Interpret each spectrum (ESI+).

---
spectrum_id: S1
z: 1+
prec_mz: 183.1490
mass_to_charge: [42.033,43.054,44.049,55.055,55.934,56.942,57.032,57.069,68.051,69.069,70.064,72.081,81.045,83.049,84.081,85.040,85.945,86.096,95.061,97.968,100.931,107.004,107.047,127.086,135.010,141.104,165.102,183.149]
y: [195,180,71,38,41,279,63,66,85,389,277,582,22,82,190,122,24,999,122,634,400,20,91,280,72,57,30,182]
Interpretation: Likely formula C10H18N2O ([M+H]+, ion C10H19N2O+). (p = 0.82). tR 204 s.
Peaks:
  42.033 C2H4N+
  43.054 C3H7+
  44.049 C2H6N+
  57.032 C3H5O+
  57.069 C4H9+
  69.069 C5H9+
  70.064 C4H8N+
  72.081 C4H10N+
  83.049 C5H7O+
  84.081 C5H10N+
  86.096 C5H12N+
  127.086 C6H11N2O+
  183.149 C10H19N2O+ (precursor)

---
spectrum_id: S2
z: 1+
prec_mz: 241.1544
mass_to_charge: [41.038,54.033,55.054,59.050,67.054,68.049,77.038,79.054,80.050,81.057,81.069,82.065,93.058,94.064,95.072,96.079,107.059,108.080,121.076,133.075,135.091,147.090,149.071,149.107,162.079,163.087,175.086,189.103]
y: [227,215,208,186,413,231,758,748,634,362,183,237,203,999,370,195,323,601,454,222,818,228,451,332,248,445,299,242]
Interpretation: Likely formula C12H20N2O3 ([M+H]+, ion C12H21N2O3+). (p = 0.79). tR 205 s.
Peaks:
  41.038 C3H5+
  54.033 C3H4N+
  55.054 C4H7+
  59.050 C3H7O+
  67.054 C5H7+
  68.049 C4H6N+
  77.038 C6H5+
  79.054 C6H7+
  80.050 C5H6N+
  81.069 C6H9+
  82.065 C5H8N+
  93.058 C6H7N+•
  94.064 C6H8N+
  107.059 C6H7N2+
  108.080 C7H10N+
  121.076 C7H9N2+
  135.091 C8H11N2+
  149.107 C9H13N2+
  162.079 C9H10N2O+•
  163.087 C9H11N2O+
  175.086 C10H11N2O+

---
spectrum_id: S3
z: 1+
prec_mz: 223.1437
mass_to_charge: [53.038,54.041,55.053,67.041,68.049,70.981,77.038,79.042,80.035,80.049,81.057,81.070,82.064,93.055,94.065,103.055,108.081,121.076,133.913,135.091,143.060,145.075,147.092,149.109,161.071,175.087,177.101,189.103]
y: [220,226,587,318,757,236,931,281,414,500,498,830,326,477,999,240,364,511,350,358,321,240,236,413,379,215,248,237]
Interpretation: Ion formula probably C12H19N2O2+. (p = 0.59). tR 206 s.
Peaks:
  53.038 C4H5+
  55.053 C4H7+
  68.049 C4H6N+
  77.038 C6H5+
  80.049 C5H6N+
  81.070 C6H9+
  82.064 C5H8N+
  94.065 C6H8N+
  108.081 C7H10N+
  121.076 C7H9N2+
  135.091 C8H11N2+
  143.060 C9H7N2+
  145.075 C9H9N2+
  147.092 C9H11N2+
  161.071 C9H9N2O+
  175.087 C10H11N2O+
  177.101 C10H13N2O+

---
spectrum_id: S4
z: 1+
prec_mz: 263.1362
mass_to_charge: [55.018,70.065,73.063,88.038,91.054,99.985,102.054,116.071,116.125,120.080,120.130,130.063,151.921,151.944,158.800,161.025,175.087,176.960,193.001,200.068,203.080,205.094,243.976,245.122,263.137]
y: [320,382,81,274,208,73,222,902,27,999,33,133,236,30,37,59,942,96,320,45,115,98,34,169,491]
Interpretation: Likely formula C12H20N2O3 ([M+Na]+, ion C12H20N2NaO3+). This scan alone may not settle the call. (p = 0.76). tR 210 s.
Peaks:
  55.018 C3H3O+
  70.065 C4H8N+
  88.038 C3H6NO2+
  91.054 C7H7+
  102.054 C4H8NO2+
  116.071 C5H10NO2+
  120.080 C8H10N+
  130.063 C7H9NNa+
  205.094 C9H14N2NaO2+
  263.137 C12H20N2NaO3+ (precursor)

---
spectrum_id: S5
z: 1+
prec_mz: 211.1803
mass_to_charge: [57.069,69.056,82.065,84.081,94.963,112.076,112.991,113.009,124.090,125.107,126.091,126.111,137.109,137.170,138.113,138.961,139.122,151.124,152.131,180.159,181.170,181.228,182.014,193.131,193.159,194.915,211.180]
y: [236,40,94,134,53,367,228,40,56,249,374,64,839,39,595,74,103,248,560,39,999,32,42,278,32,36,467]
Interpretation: Likely formula C12H22N2O ([M+H]+, ion C12H23N2O+). (p = 0.82). tR 224 s.
Peaks:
  57.069 C4H9+
  82.065 C5H8N+
  84.081 C5H10N+
  112.076 C6H10NO+
  125.107 C7H13N2+
  126.091 C7H12NO+
  151.124 C9H15N2+
  181.170 C11H21N2+
  211.180 C12H23N2O+ (precursor)

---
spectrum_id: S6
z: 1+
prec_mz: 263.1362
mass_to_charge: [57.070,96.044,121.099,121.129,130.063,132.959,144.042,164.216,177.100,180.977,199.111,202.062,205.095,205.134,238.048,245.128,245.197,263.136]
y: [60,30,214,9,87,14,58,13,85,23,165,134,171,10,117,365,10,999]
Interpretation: Ion formula probably C12H20N2NaO3+. tR 237 s.

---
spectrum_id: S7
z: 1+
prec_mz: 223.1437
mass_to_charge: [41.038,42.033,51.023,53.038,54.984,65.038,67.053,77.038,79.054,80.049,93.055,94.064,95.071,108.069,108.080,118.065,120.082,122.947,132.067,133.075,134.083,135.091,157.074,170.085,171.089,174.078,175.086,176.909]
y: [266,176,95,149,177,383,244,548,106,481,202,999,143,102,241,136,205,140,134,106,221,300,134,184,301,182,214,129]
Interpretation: Ion formula probably C12H19N2O2+. (p = 0.86). tR 238 s.
Peaks:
  41.038 C3H5+
  42.033 C2H4N+
  51.023 C4H3+
  53.038 C4H5+
  65.038 C5H5+
  77.038 C6H5+
  79.054 C6H7+
  80.049 C5H6N+
  94.064 C6H8N+
  108.069 C6H8N2+•
  108.080 C7H10N+
  118.065 C8H8N+
  132.067 C8H8N2+•
  133.075 C8H9N2+
  134.083 C8H10N2+•
  135.091 C8H11N2+
  175.086 C10H11N2O+

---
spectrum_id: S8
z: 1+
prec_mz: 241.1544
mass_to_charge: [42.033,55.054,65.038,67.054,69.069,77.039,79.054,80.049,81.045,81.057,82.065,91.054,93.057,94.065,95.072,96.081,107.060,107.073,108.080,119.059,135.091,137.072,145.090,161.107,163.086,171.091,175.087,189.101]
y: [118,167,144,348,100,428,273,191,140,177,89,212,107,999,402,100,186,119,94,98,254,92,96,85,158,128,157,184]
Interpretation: Likely formula C12H20N2O3 ([M+H]+, ion C12H21N2O3+). (p = 0.79). tR 240 s.
Peaks:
  42.033 C2H4N+
  55.054 C4H7+
  65.038 C5H5+
  67.054 C5H7+
  69.069 C5H9+
  77.039 C6H5+
  79.054 C6H7+
  80.049 C5H6N+
  81.045 C4H5N2+
  82.065 C5H8N+
  91.054 C7H7+
  93.057 C6H7N+•
  94.065 C6H8N+
  96.081 C6H10N+
  107.060 C6H7N2+
  107.073 C7H9N+•
  108.080 C7H10N+
  119.059 C7H7N2+
  135.091 C8H11N2+
  161.107 C10H13N2+
  163.086 C9H11N2O+
  171.091 C11H11N2+
  175.087 C10H11N2O+
  189.101 C11H13N2O+

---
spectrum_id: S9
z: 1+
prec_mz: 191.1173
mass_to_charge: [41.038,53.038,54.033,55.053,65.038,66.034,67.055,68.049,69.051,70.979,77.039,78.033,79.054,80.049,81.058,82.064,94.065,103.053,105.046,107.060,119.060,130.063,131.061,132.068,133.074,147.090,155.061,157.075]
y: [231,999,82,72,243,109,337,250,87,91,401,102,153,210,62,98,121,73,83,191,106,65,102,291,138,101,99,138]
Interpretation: Likely formula C11H14N2O ([M+H]+, ion C11H15N2O+). (p = 0.81). tR 241 s.
Peaks:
  41.038 C3H5+
  53.038 C4H5+
  54.033 C3H4N+
  55.053 C4H7+
  65.038 C5H5+
  66.034 C4H4N+
  67.055 C5H7+
  68.049 C4H6N+
  77.039 C6H5+
  78.033 C5H4N+
  79.054 C6H7+
  80.049 C5H6N+
  82.064 C5H8N+
  94.065 C6H8N+
  107.060 C6H7N2+
  119.060 C7H7N2+
  131.061 C8H7N2+
  132.068 C8H8N2+•
  157.075 C10H9N2+

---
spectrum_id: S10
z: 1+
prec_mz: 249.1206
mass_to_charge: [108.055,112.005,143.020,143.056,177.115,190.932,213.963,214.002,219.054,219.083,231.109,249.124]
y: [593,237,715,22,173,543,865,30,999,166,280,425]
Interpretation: Ion formula C11H18N2NaO3+; adduct and structure open. This ion alone may not settle the call. Much of the strong signal is not assigned to this ion. tR 242 s.

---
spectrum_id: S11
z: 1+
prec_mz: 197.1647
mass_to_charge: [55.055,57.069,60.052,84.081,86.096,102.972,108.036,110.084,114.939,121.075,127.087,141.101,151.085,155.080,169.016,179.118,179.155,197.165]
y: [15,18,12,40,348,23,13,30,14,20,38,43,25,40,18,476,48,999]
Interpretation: Ion formula probably C11H21N2O+. tR 247 s.

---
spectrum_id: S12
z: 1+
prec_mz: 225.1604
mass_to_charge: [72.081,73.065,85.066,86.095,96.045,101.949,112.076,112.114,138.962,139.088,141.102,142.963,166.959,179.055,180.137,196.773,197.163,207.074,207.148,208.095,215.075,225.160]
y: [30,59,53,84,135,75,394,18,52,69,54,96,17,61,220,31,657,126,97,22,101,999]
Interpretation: Fragments with one fitting formula: 141.102 C7H13N2O+, 96.045 C5H6NO+, 73.065 C4H9O+. tR 259 s.

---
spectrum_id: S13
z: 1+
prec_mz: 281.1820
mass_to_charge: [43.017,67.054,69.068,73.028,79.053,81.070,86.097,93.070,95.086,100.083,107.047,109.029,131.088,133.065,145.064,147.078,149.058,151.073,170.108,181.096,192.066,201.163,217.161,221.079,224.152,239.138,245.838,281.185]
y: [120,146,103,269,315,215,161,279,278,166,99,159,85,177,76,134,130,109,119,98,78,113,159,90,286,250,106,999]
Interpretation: Fragments with one fitting formula: 86.097 C5H12N+, 81.070 C6H9+, 79.053 C6H7+, 73.028 C3H5O2+, 67.054 C5H7+. tR 275 s.

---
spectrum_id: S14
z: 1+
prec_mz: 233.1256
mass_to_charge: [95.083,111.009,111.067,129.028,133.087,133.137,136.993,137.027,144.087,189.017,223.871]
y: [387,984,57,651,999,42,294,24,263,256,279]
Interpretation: Ion formula C11H18N2NaO2+; adduct and structure open. This ion alone may not settle the call. tR 276 s.

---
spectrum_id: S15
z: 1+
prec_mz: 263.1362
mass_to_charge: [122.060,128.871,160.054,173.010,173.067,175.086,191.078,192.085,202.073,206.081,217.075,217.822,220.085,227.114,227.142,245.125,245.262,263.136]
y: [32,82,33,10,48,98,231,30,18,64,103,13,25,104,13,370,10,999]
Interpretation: Ion formula probably C12H20N2NaO3+. (p = 0.79). tR 283 s.
Peaks:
  122.060 C7H8NO+
  175.086 C10H11N2O+
  191.078 C8H12N2NaO2+
  245.125 C12H18N2NaO2+
  263.136 C12H20N2NaO3+ (precursor)

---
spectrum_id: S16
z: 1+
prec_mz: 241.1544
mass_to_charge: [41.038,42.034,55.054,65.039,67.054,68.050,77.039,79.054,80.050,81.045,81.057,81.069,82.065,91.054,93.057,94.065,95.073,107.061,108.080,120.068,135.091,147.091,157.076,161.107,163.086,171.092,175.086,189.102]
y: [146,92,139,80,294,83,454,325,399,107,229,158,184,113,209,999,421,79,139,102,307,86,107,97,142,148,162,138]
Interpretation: Likely formula C12H20N2O3 ([M+H]+, ion C12H21N2O3+). (p = 0.81). tR 284 s.
Peaks:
  41.038 C3H5+
  42.034 C2H4N+
  55.054 C4H7+
  65.039 C5H5+
  67.054 C5H7+
  68.050 C4H6N+
  77.039 C6H5+
  79.054 C6H7+
  80.050 C5H6N+
  81.045 C4H5N2+
  81.069 C6H9+
  82.065 C5H8N+
  91.054 C7H7+
  93.057 C6H7N+•
  94.065 C6H8N+
  108.080 C7H10N+
  120.068 C7H8N2+•
  135.091 C8H11N2+
  147.091 C9H11N2+
  157.076 C10H9N2+
  161.107 C10H13N2+
  163.086 C9H11N2O+
  171.092 C11H11N2+
  175.086 C10H11N2O+
  189.102 C11H13N2O+

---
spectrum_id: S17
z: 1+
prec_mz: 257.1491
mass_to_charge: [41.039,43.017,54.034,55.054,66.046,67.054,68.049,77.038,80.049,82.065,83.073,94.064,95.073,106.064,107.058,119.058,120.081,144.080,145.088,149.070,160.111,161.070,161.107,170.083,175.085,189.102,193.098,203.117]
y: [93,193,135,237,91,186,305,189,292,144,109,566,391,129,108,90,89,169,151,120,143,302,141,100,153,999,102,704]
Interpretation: Likely formula C12H20N2O4 ([M+H]+, ion C12H21N2O4+). Likely class: Diazines. This scan alone may not settle the call. (p = 0.89). tR 287 s.
Peaks:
  41.039 C3H5+
  43.017 C2H3O+
  54.034 C3H4N+
  55.054 C4H7+
  67.054 C5H7+
  68.049 C4H6N+
  77.038 C6H5+
  80.049 C5H6N+
  82.065 C5H8N+
  94.064 C6H8N+
  106.064 C7H8N+
  120.081 C8H10N+
  144.080 C10H10N+
  145.088 C10H11N+•
  161.070 C9H9N2O+
  161.107 C10H13N2+
  175.085 C10H11N2O+
  189.102 C11H13N2O+
  193.098 C10H13N2O2+
  203.117 C12H15N2O+

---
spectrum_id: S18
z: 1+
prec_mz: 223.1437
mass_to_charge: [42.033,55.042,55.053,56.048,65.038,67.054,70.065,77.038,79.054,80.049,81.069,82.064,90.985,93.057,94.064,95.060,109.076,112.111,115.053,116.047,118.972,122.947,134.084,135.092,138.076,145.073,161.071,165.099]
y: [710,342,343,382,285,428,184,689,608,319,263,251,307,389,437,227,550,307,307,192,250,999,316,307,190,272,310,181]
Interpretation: Ion formula probably C12H19N2O2+. (p = 0.59). tR 287 s.
Peaks:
  42.033 C2H4N+
  55.053 C4H7+
  65.038 C5H5+
  67.054 C5H7+
  70.065 C4H8N+
  77.038 C6H5+
  79.054 C6H7+
  80.049 C5H6N+
  81.069 C6H9+
  93.057 C6H7N+•
  95.060 C5H7N2+
  109.076 C6H9N2+
  112.111 C7H14N+
  115.053 C9H7+
  134.084 C8H10N2+•
  135.092 C8H11N2+
  161.071 C9H9N2O+

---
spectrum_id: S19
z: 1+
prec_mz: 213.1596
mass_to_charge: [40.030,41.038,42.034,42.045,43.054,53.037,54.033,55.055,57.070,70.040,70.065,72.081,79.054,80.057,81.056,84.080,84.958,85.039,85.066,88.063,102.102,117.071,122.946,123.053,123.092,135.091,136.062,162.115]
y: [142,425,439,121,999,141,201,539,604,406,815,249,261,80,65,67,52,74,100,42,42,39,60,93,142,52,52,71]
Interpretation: Likely formula C11H20N2O2 ([M+H]+, ion C11H21N2O2+). (p = 0.89). tR 295 s.
Peaks:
  41.038 C3H5+
  42.034 C2H4N+
  43.054 C3H7+
  54.033 C3H4N+
  55.055 C4H7+
  57.070 C4H9+
  70.065 C4H8N+
  72.081 C4H10N+
  79.054 C6H7+
  84.080 C5H10N+
  85.039 C3H5N2O+
  123.092 C7H11N2+
  135.091 C8H11N2+

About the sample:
Source: Aspergillus section Flavi
Mass spectrometer: Agilent Quadrupole Time-of-Flight LC/MS
Preparation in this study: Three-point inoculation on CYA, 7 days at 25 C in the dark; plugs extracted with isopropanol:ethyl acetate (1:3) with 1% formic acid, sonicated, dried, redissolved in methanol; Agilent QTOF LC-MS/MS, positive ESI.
Material: agar culture plugs
Medium: Czapek yeast agar (CYA)
Extract: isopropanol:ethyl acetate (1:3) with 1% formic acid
Time: 7 days
Data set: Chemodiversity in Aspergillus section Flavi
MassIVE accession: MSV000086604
